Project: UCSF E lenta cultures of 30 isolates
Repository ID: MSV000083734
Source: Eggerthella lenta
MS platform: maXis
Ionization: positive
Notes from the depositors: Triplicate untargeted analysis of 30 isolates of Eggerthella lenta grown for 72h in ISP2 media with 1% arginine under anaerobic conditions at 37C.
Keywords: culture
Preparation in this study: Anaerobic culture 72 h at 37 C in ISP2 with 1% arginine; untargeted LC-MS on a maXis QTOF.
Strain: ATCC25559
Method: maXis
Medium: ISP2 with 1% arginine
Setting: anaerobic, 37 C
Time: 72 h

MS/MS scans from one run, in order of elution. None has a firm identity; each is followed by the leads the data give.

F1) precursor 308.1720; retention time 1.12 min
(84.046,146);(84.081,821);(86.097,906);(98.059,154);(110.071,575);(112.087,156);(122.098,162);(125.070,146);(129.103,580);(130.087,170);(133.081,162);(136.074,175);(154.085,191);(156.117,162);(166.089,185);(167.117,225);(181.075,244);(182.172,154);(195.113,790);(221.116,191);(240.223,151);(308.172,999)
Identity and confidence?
Low-mass fragments fit 129.103 C6H13N2O+, 86.097 C5H12N+, 84.081 C5H10N+. Ranked ion formulas (unconfirmed): C14H22N5O3+, score 0.14. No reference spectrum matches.

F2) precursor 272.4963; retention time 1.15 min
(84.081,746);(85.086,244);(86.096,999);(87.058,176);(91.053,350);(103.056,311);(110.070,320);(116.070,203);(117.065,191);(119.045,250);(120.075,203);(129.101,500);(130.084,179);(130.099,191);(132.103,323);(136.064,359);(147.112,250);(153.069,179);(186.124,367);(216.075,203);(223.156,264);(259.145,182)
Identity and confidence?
Formula: undetermined. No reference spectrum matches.

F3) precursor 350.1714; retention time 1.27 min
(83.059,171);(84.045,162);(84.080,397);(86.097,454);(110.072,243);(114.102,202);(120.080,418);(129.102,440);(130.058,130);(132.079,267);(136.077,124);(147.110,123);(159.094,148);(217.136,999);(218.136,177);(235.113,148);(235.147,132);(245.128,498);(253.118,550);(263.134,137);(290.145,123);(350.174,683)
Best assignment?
Tentative composition C17H24N3O5+.
Structure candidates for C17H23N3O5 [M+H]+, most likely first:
- Pro-Phe-Ser, O=C(O)C(CO)NC(=O)C(Cc1ccccc1)NC(=O)C1CCCN1 (15%)
- other (85%)

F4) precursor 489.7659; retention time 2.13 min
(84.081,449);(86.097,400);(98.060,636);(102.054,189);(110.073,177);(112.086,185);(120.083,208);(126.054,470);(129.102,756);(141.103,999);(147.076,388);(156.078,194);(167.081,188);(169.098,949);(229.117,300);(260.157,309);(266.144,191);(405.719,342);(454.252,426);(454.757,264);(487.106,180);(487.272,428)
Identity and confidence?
Low-mass fragments fit 141.103 C7H13N2O+, 86.097 C5H12N+, 84.081 C5H10N+. Formula: undetermined. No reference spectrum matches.

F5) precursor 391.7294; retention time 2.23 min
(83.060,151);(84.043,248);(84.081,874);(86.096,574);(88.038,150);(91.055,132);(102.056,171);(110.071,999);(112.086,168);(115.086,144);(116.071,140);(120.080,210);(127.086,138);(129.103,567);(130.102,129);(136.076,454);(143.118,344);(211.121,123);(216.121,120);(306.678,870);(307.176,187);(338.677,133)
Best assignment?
Low-mass fragments fit 110.071 C5H8N3+, 86.096 C5H12N+, 84.081 C5H10N+. Formula: undetermined. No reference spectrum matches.

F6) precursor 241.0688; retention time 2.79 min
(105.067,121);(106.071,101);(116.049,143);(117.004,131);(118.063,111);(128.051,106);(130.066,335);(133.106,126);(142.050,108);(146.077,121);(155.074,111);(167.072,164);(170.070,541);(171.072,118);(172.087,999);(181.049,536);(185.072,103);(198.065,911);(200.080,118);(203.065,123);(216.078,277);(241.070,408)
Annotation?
Formula: undetermined. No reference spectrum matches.

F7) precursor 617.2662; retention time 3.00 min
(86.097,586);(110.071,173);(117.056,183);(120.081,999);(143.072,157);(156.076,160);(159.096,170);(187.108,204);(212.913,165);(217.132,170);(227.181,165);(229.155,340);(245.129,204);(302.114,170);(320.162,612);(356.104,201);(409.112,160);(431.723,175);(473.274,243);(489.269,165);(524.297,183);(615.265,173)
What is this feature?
Low-mass fragments fit 120.081 C8H10N+, 117.056 C5H9O3+, 86.097 C5H12N+. Formula: undetermined. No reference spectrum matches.

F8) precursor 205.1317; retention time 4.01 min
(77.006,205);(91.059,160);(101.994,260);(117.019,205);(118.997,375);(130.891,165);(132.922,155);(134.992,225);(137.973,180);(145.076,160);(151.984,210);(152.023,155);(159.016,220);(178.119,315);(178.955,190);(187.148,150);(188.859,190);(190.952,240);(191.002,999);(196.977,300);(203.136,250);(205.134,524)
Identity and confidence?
Low-mass fragments fit 145.076 C9H9N2+. Formula: undetermined. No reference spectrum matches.

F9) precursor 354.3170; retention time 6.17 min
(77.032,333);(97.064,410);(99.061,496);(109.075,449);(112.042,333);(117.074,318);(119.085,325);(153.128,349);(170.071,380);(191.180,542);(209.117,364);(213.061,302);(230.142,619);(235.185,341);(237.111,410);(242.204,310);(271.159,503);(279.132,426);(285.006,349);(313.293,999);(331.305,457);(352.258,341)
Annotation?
Low-mass fragments fit 153.128 C10H17O+, 119.085 C9H11+. Formula: undetermined. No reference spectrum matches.

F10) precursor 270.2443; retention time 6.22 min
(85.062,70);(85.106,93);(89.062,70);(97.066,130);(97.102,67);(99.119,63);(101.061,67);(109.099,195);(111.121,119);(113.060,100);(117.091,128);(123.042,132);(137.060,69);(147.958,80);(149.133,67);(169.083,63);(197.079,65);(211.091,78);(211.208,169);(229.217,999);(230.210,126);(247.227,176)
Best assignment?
Tentative composition C16H32NO2+.

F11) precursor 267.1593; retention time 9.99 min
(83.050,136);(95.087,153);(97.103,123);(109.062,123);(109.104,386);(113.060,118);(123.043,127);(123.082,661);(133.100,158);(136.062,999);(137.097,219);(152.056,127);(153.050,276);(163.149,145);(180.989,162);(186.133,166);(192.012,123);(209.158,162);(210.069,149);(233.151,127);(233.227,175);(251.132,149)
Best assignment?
Tentative composition C15H23O4+. Much of the strong signal is not assigned to this ion.
